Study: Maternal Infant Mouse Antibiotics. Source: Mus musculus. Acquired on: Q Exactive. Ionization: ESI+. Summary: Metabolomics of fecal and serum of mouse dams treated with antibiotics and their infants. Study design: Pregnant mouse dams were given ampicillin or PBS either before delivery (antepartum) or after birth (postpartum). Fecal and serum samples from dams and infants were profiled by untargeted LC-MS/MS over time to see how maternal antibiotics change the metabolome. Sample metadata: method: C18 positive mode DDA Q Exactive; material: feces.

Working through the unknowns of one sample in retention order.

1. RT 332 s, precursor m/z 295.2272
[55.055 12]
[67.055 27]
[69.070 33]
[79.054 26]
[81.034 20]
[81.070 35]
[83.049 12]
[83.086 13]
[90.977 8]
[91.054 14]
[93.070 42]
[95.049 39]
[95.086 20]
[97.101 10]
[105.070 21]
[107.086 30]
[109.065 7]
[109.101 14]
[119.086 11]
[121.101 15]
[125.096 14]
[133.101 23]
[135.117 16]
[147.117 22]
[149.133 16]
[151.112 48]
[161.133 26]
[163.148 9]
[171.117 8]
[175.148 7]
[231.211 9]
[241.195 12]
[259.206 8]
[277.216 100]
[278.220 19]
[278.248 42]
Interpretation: Likely formula C18H30O3 ([M+H]+, ion C18H31O3+). Likely class: Fatty Acyls. Confidence 0.99.
Annotated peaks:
277.216 = C18H29O2+ loss of H2O
259.206 = C18H27O+ loss of 2 H2O
241.195 = C18H25+ loss of 3 H2O
231.211 = C17H27+ loss of CH2O2 + H2O
175.148 = C13H19+ loss of C5H12O3
163.148 = C12H19+ loss of C6H12O3
161.133 = C12H17+ loss of C6H14O3
151.112 = C10H15O+ loss of C8H16O2
149.133 = C11H17+ loss of C7H14O3
147.117 = C11H15+ loss of C7H16O3
135.117 = C10H15+ loss of C8H16O3
133.101 = C10H13+ loss of C8H18O3
125.096 = C8H13O+ loss of C10H18O2
121.101 = C9H13+ loss of C9H18O3
119.086 = C9H11+ loss of C9H20O3
109.101 = C8H13+ loss of C10H18O3
109.065 = C7H9O+ loss of C11H22O2
107.086 = C8H11+ loss of C10H20O3
105.070 = C8H9+ loss of C10H22O3
97.101 = C7H13+ loss of C11H18O3
95.086 = C7H11+
95.049 = C6H7O+
93.070 = C7H9+
91.054 = C7H7+
83.086 = C6H11+
83.049 = C5H7O+
81.070 = C6H9+
81.034 = C5H5O+
79.054 = C6H7+
69.070 = C5H9+
67.055 = C5H7+
55.055 = C4H7+

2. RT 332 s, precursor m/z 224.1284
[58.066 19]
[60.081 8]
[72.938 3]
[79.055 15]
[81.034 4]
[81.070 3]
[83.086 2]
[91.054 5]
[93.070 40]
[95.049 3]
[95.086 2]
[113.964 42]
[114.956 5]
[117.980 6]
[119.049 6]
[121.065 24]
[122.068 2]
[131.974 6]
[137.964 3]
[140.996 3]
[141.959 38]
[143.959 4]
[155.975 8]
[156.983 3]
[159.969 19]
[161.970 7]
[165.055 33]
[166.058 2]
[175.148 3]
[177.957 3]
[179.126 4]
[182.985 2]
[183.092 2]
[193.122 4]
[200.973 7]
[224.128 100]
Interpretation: Ion formula C12H18NO3+; adduct and structure open. Confidence 1.00.
Annotated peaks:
224.128 = C12H18NO3+ precursor
165.055 = C9H9O3+ loss of C3H9N
121.065 = C8H9O+ loss of C4H9NO2
119.049 = C8H7O+ loss of C4H11NO2
95.086 = C7H11+ loss of C5H7NO3
95.049 = C6H7O+ loss of C6H11NO2
93.070 = C7H9+ loss of C5H9NO3
91.054 = C7H7+ loss of C5H11NO3
83.086 = C6H11+ loss of C6H7NO3
81.070 = C6H9+ loss of C6H9NO3
81.034 = C5H5O+ loss of C7H13NO2
79.055 = C6H7+ loss of C6H11NO3
60.081 = C3H10N+ loss of C9H8O3
58.066 = C3H8N+ loss of C9H10O3

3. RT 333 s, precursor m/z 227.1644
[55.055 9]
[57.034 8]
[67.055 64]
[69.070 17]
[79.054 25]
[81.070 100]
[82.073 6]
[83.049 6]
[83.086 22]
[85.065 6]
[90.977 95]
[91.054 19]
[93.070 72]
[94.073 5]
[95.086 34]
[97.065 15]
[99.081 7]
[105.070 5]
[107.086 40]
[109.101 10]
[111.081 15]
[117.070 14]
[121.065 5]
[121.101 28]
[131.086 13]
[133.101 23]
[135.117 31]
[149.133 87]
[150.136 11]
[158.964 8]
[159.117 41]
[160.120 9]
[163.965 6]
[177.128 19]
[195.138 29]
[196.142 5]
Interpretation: Likely formula C13H22O3 ([M+H]+, ion C13H23O3+). Confidence 0.86.
Annotated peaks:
195.138 = C12H19O2+ loss of CH4O
177.128 = C12H17O+ loss of CH6O2
159.117 = C12H15+ loss of CH8O3
149.133 = C11H17+ loss of C2H6O3
135.117 = C10H15+ loss of C3H8O3
133.101 = C10H13+ loss of C3H10O3
131.086 = C10H11+ loss of C3H12O3
121.101 = C9H13+ loss of C4H10O3
121.065 = C8H9O+ loss of C5H14O2
117.070 = C9H9+ loss of C4H14O3
111.081 = C7H11O+ loss of C6H12O2
109.101 = C8H13+ loss of C5H10O3
107.086 = C8H11+ loss of C5H12O3
105.070 = C8H9+ loss of C5H14O3
99.081 = C6H11O+ loss of C7H12O2
97.065 = C6H9O+ loss of C7H14O2
95.086 = C7H11+ loss of C6H12O3
93.070 = C7H9+ loss of C6H14O3
91.054 = C7H7+ loss of C6H16O3
85.065 = C5H9O+ loss of C8H14O2
83.086 = C6H11+ loss of C7H12O3
83.049 = C5H7O+ loss of C8H16O2
81.070 = C6H9+ loss of C7H14O3
79.054 = C6H7+ loss of C7H16O3
69.070 = C5H9+ loss of C8H14O3
67.055 = C5H7+ loss of C8H16O3
57.034 = C3H5O+ loss of C10H18O2
55.055 = C4H7+ loss of C9H16O3

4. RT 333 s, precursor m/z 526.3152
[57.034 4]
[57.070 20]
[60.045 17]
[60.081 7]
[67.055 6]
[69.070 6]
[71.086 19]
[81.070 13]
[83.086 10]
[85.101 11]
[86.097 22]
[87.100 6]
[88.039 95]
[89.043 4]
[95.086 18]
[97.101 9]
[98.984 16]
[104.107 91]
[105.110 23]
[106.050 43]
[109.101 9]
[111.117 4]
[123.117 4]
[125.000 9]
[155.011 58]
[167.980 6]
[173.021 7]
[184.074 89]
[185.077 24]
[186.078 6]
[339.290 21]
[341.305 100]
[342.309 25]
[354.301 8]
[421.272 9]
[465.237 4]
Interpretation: A weak lead: LPS 18:0, C24H48NO9P, [M+H]+. Confidence 0.91.
Annotated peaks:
421.272 = C21H42O6P+ loss of C3H7NO3
354.301 = C21H40NO3+ loss of C3H9O6P
341.305 = C21H41O3+ loss of C3H8NO6P
339.290 = C21H39O3+ loss of C3H10NO6P
184.074 = C5H15NO4P+
173.021 = C3H10O6P+
155.011 = C3H8O5P+
125.000 = C2H6O4P+
123.117 = C9H15+
109.101 = C8H13+
106.050 = C3H8NO3+
104.107 = C5H14NO+
98.984 = H4O4P+
97.101 = C7H13+
95.086 = C7H11+
88.039 = C3H6NO2+
86.097 = C5H12N+
85.101 = C6H13+
83.086 = C6H11+
81.070 = C6H9+
71.086 = C5H11+
69.070 = C5H9+
67.055 = C5H7+
60.081 = C3H10N+
60.045 = C2H6NO+
57.070 = C4H9+

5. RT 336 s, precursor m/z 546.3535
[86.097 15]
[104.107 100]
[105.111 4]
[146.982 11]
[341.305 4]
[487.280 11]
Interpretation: Likely formula C26H54NO7P ([M+Na]+, ion C26H54NNaO7P+). Likely class: Glycerophospholipids. Confidence 0.99.
Annotated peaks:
487.280 = C23H45NaO7P+ loss of C3H9N
146.982 = C2H5NaO4P+
104.107 = C5H14NO+
86.097 = C5H12N+

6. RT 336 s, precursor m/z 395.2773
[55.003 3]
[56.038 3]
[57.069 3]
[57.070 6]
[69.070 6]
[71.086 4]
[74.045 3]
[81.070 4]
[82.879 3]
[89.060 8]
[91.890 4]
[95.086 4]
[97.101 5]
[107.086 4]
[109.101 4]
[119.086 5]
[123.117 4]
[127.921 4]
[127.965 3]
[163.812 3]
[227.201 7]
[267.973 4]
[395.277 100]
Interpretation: Tentative composition C21H40NaO5+. Another ion of the same compound would help confirm this. Confidence 0.66.
Annotated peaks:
395.277 = C21H40NaO5+ precursor
227.201 = C14H27O2+ loss of C7H13NaO3
123.117 = C9H15+
119.086 = C9H11+
109.101 = C8H13+
107.086 = C8H11+
97.101 = C7H13+
95.086 = C7H11+
81.070 = C6H9+
71.086 = C5H11+
69.070 = C5H9+
57.070 = C4H9+
57.069 = C4H9+

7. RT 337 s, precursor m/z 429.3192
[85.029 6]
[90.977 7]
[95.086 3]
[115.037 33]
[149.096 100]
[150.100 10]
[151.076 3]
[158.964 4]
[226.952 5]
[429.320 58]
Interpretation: Likely formula C22H46O6 ([M+Na]+, ion C22H46NaO6+). This scan alone may not settle the call. Confidence 0.72.
Annotated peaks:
429.320 = C22H46NaO6+ precursor
149.096 = C10H13O+
115.037 = C3H8NaO3+
85.029 = C4H5O2+

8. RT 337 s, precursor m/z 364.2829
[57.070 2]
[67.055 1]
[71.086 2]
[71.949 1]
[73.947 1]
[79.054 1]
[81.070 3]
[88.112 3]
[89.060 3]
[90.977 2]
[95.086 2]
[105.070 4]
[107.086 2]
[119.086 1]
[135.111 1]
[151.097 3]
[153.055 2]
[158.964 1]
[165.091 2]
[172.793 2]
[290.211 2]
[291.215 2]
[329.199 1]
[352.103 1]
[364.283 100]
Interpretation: A weak lead: Cer 20:1;O2, C20H39NO3, [M+Na]+. Another ion of the same compound would help confirm this. Confidence 0.66.
Annotated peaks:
364.283 = C20H39NNaO3+ precursor
165.091 = C10H13O2+ loss of C10H26NNaO
119.086 = C9H11+
107.086 = C8H11+
105.070 = C8H9+
95.086 = C7H11+
88.112 = C5H14N+
81.070 = C6H9+
79.054 = C6H7+
71.086 = C5H11+
67.055 = C5H7+
57.070 = C4H9+

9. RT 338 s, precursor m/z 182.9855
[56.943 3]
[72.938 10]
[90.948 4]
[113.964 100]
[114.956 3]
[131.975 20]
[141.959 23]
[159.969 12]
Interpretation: Likely inorganic or metal-containing ion. Confidence 0.80.

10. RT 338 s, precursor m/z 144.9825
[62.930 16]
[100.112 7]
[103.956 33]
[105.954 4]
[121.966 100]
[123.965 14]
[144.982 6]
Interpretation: Likely inorganic or metal-containing ion. Confidence 0.80.

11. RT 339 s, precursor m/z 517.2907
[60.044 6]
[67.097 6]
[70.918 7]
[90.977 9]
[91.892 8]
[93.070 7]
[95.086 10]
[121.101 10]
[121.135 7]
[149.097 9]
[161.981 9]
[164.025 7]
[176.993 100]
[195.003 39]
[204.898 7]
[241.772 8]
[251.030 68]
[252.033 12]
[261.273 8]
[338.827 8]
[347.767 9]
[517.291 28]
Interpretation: Tentative composition C24H47NaO8P+. Confidence 0.59.
Annotated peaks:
517.291 = C24H47NaO8P+ precursor
251.030 = C6H13NaO7P+
195.003 = C3H9NaO6P+
176.993 = C3H7NaO5P+
149.097 = C10H13O+
121.101 = C9H13+
95.086 = C7H11+
93.070 = C7H9+

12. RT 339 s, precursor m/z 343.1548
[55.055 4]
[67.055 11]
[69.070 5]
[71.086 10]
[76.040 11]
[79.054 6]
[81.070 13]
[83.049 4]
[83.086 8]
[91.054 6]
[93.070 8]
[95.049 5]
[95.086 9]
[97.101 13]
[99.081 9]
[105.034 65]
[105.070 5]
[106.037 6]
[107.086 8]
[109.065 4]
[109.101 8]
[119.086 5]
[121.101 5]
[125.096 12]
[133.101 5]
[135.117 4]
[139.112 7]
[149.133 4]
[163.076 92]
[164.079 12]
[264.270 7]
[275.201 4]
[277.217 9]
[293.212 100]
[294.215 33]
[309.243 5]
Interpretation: Ion formula C20H23O5+; adduct and structure open. Likely class: Benzene and substituted derivatives. This scan alone may not settle the call. Confidence 0.98.
Annotated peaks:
163.076 = C10H11O2+ loss of C10H12O3
139.112 = C9H15O+
135.117 = C10H15+
133.101 = C10H13+
125.096 = C8H13O+
121.101 = C9H13+
119.086 = C9H11+
109.101 = C8H13+
109.065 = C7H9O+
107.086 = C8H11+
105.070 = C8H9+
105.034 = C7H5O+
99.081 = C6H11O+
97.101 = C7H13+
95.086 = C7H11+
95.049 = C6H7O+
93.070 = C7H9+
91.054 = C7H7+
83.086 = C6H11+
83.049 = C5H7O+
81.070 = C6H9+
79.054 = C6H7+
71.086 = C5H11+
69.070 = C5H9+
67.055 = C5H7+
55.055 = C4H7+

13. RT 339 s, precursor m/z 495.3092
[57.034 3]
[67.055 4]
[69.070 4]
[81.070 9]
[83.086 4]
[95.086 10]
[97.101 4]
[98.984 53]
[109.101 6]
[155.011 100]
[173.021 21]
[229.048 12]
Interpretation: Likely formula C24H47O8P ([M+H]+, ion C24H48O8P+). Likely class: Glycerophospholipids. Confidence 0.99.
Annotated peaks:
229.048 = C6H14O7P+
173.021 = C3H10O6P+
155.011 = C3H8O5P+
109.101 = C8H13+
98.984 = H4O4P+
95.086 = C7H11+
81.070 = C6H9+
69.070 = C5H9+
67.055 = C5H7+

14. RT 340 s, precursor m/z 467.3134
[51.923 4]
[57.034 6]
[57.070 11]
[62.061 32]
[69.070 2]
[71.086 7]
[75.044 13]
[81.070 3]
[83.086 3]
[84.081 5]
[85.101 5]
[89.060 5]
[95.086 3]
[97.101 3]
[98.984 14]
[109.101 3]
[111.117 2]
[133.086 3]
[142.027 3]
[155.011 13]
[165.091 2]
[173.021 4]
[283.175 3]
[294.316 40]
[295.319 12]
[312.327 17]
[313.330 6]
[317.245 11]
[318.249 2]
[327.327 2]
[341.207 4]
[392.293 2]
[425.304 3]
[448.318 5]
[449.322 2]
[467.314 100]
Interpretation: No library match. No formula scored well. Small ions: 133.086 C6H13O3+, 109.101 C8H13+, 97.101 C7H13+, 95.086 C7H11+, 89.060 C4H9O2+, 85.101 C6H13+, 84.081 C5H10N+, 83.086 C6H11+, 81.070 C6H9+, 75.044 C3H7O2+, 71.086 C5H11+, 69.070 C5H9+, 62.061 C2H8NO+, 57.070 C4H9+, 57.034 C3H5O+.

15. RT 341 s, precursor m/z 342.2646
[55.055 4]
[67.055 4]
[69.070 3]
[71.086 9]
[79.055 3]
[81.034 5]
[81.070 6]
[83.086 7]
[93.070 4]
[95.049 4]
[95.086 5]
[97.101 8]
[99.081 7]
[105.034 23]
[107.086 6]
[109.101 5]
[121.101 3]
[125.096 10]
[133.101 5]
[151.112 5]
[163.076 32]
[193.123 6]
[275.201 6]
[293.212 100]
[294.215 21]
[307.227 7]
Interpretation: A weak lead: FA 18:3;O2 methyl ester, C19H32O4, [M+NH4]+. Confidence 0.51.
Annotated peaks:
307.227 = C19H31O3+ loss of H2O + NH3
293.212 = C18H29O3+ loss of CH7NO
275.201 = C18H27O2+ loss of CH9NO2
163.076 = C10H11O2+ loss of C9H25NO2
151.112 = C10H15O+ loss of C9H21NO3
133.101 = C10H13+
125.096 = C8H13O+
109.101 = C8H13+
107.086 = C8H11+
105.034 = C7H5O+
99.081 = C6H11O+
97.101 = C7H13+
95.086 = C7H11+
95.049 = C6H7O+
93.070 = C7H9+
83.086 = C6H11+
81.070 = C6H9+
81.034 = C5H5O+
71.086 = C5H11+
55.055 = C4H7+

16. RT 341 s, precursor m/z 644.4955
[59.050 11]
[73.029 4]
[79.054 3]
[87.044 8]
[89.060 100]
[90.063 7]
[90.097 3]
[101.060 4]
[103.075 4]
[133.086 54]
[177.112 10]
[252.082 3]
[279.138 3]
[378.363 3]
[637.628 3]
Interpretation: Tentatively CCCCCCCCCCCCOCCOCCOCCOCCOCCOCCOCCOCCOCCOCCO or a related isomer (C32H66O11, [M+NH4]+). Likely class: Organooxygen compounds. Confidence 0.63.
Possible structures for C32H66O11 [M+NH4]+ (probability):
CCCCCCCCCCCCOCCOCCOCCOCCOCCOCCOCCOCCOCCOCCO 0.63
something else 0.37
Annotated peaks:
177.112 = C8H17O4+
133.086 = C6H13O3+
103.075 = C5H11O2+
89.060 = C4H9O2+
87.044 = C4H7O2+
59.050 = C3H7O+
